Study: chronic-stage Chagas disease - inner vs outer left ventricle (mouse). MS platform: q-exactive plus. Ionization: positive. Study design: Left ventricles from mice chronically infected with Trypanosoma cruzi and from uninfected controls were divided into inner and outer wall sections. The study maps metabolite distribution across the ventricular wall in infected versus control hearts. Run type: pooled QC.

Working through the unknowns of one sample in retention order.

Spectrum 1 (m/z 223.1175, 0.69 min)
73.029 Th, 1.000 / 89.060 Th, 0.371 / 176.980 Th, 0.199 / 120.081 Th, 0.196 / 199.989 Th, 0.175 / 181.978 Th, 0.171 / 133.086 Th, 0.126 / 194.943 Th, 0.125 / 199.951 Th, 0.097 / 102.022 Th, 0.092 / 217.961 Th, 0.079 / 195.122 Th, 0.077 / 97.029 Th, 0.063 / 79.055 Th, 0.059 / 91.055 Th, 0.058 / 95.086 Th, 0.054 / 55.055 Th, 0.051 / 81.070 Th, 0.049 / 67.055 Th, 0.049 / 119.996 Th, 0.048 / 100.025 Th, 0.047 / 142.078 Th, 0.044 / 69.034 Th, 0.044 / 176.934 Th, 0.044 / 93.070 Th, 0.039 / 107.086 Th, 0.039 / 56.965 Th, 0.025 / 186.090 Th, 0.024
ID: Ranked ion formulas (unconfirmed): C9H19O6+, score 0.31. Small ions: 120.081 C8H10N+, 89.060 C4H9O2+, 73.029 C3H5O2+, 55.055 C4H7+.

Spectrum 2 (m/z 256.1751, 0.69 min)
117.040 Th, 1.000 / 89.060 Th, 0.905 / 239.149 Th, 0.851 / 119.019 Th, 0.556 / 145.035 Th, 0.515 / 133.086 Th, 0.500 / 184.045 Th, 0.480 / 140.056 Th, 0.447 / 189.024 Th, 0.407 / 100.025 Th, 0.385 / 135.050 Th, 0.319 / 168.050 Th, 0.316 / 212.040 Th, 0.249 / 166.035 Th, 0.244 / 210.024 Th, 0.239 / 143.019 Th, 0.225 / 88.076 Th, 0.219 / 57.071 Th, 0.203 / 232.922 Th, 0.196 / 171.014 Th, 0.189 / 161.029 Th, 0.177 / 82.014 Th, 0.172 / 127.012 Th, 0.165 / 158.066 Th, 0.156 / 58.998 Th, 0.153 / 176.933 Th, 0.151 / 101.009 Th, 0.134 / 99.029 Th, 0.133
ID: Composition C10H26NO6+; not identified further.

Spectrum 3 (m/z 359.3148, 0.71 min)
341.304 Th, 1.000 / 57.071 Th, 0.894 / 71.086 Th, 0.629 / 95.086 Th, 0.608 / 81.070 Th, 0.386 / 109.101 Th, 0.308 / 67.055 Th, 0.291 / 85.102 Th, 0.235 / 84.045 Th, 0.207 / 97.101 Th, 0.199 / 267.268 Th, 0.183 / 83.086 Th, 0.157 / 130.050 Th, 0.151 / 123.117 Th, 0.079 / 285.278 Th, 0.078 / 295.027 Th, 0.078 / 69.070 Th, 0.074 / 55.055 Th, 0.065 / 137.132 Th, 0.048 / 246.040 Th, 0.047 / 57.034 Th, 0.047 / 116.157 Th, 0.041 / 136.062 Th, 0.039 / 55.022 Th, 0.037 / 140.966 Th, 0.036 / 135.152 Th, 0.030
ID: A weak lead: MG 18:0, C21H42O4, [M+H]+. (p = 0.50).
Peak formulas, by exact mass: 55.055 C4H7+; 57.034 C3H5O+; 57.071 C4H9+; 67.055 C5H7+; 69.070 C5H9+; 71.086 C5H11+; 81.070 C6H9+; 83.086 C6H11+; 85.102 C6H13+; 95.086 C7H11+; 97.101 C7H13+; 109.101 C8H13+; 123.117 C9H15+; 137.132 C10H17+; 267.268 C18H35O+; 285.278 C18H37O2+; 341.304 C21H41O3+
